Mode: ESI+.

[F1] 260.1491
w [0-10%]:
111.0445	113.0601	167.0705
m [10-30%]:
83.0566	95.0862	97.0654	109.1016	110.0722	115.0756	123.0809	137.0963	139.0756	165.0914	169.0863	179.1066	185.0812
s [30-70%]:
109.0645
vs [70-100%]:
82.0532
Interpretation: Ion C12H22NO5+, likely [M+NH4]+ of C12H18O5; structure open. RT = 8.4 min.
Peaks:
95.0862 = C7H11+
97.0654 = C6H9O+
109.0645 = C7H9O+
109.1016 = C8H13+
111.0445 = C6H7O2+
113.0601 = C6H9O2+
115.0756 = C6H11O2+
123.0809 = C8H11O+
137.0963 = C9H13O+
139.0756 = C8H11O2+
165.0914 = C10H13O2+ (loss of C2H9NO3)
167.0705 = C9H11O3+ (loss of C3H11NO2)
169.0863 = C9H13O3+ (loss of C3H9NO2)
179.1066 = C11H15O2+ (loss of CH7NO3)
185.0812 = C9H13O4+ (loss of C3H9NO)

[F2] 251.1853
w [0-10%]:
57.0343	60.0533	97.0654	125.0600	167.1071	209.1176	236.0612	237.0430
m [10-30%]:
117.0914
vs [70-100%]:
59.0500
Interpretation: Tentatively Tetrapropylene glycol, CC(O)COC(C)COC(C)COC(C)CO (C12H26O5, [M+H]+). Likely class: Organooxygen compounds. RT = 8.5 min.
Peaks:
57.0343 = C3H5O+
59.0500 = C3H7O+
117.0914 = C6H13O2+
Candidates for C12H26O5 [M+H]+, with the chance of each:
Tetrapropylene glycol, CC(O)COC(C)COC(C)COC(C)CO 0.51
CC(O)COCC(C)OC(C)COCC(C)O 0.07
1-[2-[2-(2-hydroxypropoxy)propoxy]propoxy]propan-2-ol, CC(O)COCC(C)OCC(C)OCC(C)O 0.06
3-[3-[3-(3-hydroxypropoxy)propoxy]propoxy]propan-1-ol, OCCCOCCCOCCCOCCCO 0.04
other 0.32

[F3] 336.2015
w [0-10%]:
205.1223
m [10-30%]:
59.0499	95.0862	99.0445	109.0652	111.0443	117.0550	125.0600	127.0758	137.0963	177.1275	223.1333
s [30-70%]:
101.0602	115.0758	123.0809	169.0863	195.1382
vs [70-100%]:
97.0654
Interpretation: Ion C15H30NO7+, likely [M+NH4]+ of C15H26O7; structure open. RT = 8.6 min.
Peaks:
59.0499 = C3H7O+
95.0862 = C7H11+
97.0654 = C6H9O+
99.0445 = C5H7O2+
101.0602 = C5H9O2+
109.0652 = C7H9O+
111.0443 = C6H7O2+
115.0758 = C6H11O2+
117.0550 = C5H9O3+
123.0809 = C8H11O+
125.0600 = C7H9O2+
127.0758 = C7H11O2+
137.0963 = C9H13O+
169.0863 = C9H13O3+
177.1275 = C12H17O+
195.1382 = C12H19O2+
205.1223 = C13H17O2+
223.1333 = C13H19O3+

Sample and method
Source given for the study: environmental samples
Study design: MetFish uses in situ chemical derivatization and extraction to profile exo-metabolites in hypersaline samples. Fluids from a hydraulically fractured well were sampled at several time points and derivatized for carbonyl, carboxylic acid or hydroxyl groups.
Method: amino acid targeted analysis
Material: fracking fluid
Project: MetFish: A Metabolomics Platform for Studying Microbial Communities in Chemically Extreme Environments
